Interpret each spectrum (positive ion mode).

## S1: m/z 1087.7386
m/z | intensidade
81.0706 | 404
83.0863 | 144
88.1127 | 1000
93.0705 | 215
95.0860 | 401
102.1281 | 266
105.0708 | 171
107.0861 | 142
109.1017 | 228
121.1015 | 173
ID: Fragments with one fitting formula: 121.1015 C9H13+, 109.1017 C8H13+, 107.0861 C8H11+, 105.0708 C8H9+, 102.1281 C6H16N+, 95.0860 C7H11+, 93.0705 C7H9+, 88.1127 C5H14N+, 83.0863 C6H11+, 81.0706 C6H9+. tR 695 s.

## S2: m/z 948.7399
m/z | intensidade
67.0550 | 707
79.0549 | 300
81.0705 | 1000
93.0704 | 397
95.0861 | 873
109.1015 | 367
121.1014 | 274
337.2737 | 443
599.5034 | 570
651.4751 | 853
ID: Fragments with one fitting formula: 121.1014 C9H13+, 109.1015 C8H13+, 95.0861 C7H11+, 93.0704 C7H9+, 81.0705 C6H9+, 79.0549 C6H7+, 67.0550 C5H7+. tR 692 s.

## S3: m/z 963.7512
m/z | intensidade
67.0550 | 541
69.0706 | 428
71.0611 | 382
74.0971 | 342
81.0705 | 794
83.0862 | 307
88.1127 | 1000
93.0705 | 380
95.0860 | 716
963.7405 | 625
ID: Fragments with one fitting formula: 95.0860 C7H11+, 93.0705 C7H9+, 88.1127 C5H14N+, 83.0862 C6H11+, 81.0705 C6H9+, 74.0971 C4H12N+, 71.0611 C3H7N2+, 69.0706 C5H9+, 67.0550 C5H7+. tR 692 s.

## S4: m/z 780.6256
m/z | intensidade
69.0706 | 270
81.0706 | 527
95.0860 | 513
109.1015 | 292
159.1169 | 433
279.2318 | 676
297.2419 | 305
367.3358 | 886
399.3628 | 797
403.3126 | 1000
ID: Fragments with one fitting formula: 159.1169 C12H15+, 109.1015 C8H13+, 95.0860 C7H11+, 81.0706 C6H9+, 69.0706 C5H9+. tR 693 s.

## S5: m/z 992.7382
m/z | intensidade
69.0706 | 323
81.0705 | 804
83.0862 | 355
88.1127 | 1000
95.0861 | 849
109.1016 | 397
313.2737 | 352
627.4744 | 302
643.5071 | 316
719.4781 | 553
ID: Fragments with one fitting formula: 109.1016 C8H13+, 95.0861 C7H11+, 88.1127 C5H14N+, 83.0862 C6H11+, 81.0705 C6H9+, 69.0706 C5H9+. tR 693 s.

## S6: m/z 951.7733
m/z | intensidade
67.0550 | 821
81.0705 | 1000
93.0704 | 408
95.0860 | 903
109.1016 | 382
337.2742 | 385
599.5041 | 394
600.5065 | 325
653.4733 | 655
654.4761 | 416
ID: Fragments with one fitting formula: 109.1016 C8H13+, 95.0860 C7H11+, 93.0704 C7H9+, 81.0705 C6H9+, 67.0550 C5H7+. tR 692 s.

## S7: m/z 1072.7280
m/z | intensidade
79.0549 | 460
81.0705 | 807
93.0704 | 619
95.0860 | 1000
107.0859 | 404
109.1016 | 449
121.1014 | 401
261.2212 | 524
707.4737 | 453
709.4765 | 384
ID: Fragments with one fitting formula: 121.1014 C9H13+, 109.1016 C8H13+, 107.0859 C8H11+, 95.0860 C7H11+, 93.0704 C7H9+, 81.0705 C6H9+, 79.0549 C6H7+. tR 691 s.

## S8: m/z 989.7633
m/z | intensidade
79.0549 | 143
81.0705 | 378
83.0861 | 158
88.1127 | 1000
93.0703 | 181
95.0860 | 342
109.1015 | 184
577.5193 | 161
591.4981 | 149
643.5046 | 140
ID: Fragments with one fitting formula: 109.1015 C8H13+, 95.0860 C7H11+, 93.0703 C7H9+, 88.1127 C5H14N+, 83.0861 C6H11+, 81.0705 C6H9+, 79.0549 C6H7+. tR 693 s.

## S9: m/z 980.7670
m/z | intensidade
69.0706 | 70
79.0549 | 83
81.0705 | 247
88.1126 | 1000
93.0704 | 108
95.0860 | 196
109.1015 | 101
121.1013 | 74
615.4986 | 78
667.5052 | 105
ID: Fragments with one fitting formula: 121.1013 C9H13+, 109.1015 C8H13+, 95.0860 C7H11+, 93.0704 C7H9+, 88.1126 C5H14N+, 81.0705 C6H9+, 79.0549 C6H7+, 69.0706 C5H9+. tR 693 s.

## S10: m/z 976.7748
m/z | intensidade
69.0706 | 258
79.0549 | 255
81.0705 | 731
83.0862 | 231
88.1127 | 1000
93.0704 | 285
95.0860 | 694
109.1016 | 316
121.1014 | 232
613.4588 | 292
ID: Tentative composition C56H107NNaO10+. Another ion of the same compound would help confirm this. Estimated probability 0.56. tR 692 s.
Peaks:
  613.4588 C34H63NO8+•
  121.1014 C9H13+
  109.1016 C8H13+
  95.0860 C7H11+
  93.0704 C7H9+
  88.1127 C5H14N+
  83.0862 C6H11+
  81.0705 C6H9+
  79.0549 C6H7+
  69.0706 C5H9+

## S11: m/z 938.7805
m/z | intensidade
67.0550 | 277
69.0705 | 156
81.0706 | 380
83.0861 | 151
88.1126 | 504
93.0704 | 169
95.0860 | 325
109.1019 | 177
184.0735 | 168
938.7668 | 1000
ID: Fragments with one fitting formula: 109.1019 C8H13+, 95.0860 C7H11+, 93.0704 C7H9+, 88.1126 C5H14N+, 83.0861 C6H11+, 81.0706 C6H9+, 69.0705 C5H9+, 67.0550 C5H7+. tR 693 s.

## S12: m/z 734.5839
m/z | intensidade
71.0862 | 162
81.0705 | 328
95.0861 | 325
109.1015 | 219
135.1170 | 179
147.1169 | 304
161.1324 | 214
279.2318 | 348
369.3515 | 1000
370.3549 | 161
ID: Fragments with one fitting formula: 161.1324 C12H17+, 147.1169 C11H15+, 135.1170 C10H15+, 109.1015 C8H13+, 95.0861 C7H11+, 81.0705 C6H9+, 71.0862 C5H11+. tR 693 s.

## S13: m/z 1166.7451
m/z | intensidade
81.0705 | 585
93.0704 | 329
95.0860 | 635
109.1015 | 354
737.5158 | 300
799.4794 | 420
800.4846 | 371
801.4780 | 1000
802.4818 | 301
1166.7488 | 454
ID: Fragments with one fitting formula: 109.1015 C8H13+, 95.0860 C7H11+, 93.0704 C7H9+, 81.0705 C6H9+. tR 691 s.

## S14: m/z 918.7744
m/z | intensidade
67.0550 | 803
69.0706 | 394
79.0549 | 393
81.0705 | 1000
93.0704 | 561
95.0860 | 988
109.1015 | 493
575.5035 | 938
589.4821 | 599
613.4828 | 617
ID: Tentative composition C56H104NO8+. tR 694 s.
Peaks:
  589.4821 C37H65O5+
  575.5035 C37H67O4+
  109.1015 C8H13+
  95.0860 C7H11+
  93.0704 C7H9+
  81.0705 C6H9+
  79.0549 C6H7+
  69.0706 C5H9+
  67.0550 C5H7+

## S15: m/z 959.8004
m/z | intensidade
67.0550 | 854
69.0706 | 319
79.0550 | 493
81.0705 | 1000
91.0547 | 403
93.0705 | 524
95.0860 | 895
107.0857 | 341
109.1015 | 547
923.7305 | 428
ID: Tentative composition C58H107N2O8+. Another ion of the same compound would help confirm this. Estimated probability 0.72. tR 694 s.
Peaks:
  109.1015 C8H13+
  107.0857 C8H11+
  95.0860 C7H11+
  93.0705 C7H9+
  91.0547 C7H7+
  81.0705 C6H9+
  79.0550 C6H7+
  69.0706 C5H9+
  67.0550 C5H7+

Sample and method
Sample origin: Homo sapiens
Sample: extract: chloroform/methanol (2:1); material: plasma
Dataset: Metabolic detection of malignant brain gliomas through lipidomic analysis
